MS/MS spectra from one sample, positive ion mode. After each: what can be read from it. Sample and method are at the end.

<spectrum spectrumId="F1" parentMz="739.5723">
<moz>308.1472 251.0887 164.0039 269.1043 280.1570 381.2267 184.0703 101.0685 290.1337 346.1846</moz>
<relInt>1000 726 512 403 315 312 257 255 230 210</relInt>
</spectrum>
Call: Ion formula probably C40H81N2NaO6P+. The call may need more than this one scan. Retention time: 11.4 min.

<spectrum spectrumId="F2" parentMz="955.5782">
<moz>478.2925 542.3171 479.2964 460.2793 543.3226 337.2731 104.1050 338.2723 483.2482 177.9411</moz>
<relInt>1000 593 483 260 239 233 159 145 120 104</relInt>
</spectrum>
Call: Tentatively the lipid LPE 18:2 (C23H44NO7P, [2M+H]+). This ion alone may not settle the call. Retention time: 6.5 min.

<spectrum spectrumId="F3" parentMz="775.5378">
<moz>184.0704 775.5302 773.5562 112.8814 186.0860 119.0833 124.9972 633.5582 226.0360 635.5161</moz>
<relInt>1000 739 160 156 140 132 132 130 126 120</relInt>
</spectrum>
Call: Ion formula probably C44H76N2O7P+. Retention time: 11.9 min.

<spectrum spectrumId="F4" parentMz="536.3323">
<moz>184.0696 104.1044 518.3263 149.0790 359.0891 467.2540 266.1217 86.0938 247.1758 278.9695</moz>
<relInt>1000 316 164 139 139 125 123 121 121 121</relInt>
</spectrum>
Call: Ion formula probably C26H51NO8P+. Retention time: 5.5 min.

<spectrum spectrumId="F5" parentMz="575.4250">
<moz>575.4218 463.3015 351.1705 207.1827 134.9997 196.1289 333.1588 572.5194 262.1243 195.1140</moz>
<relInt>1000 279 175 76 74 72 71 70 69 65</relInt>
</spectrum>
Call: Ion formula probably C33H60NaO6+. A better scan would help confirm this. Retention time: 11.7 min.

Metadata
Source given for the study: Homo sapiens
Instrument: maXis
Preparation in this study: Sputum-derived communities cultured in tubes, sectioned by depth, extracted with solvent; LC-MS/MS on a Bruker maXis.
Run details: material: sputum culture section
Dataset: 3D WinCF Tubes
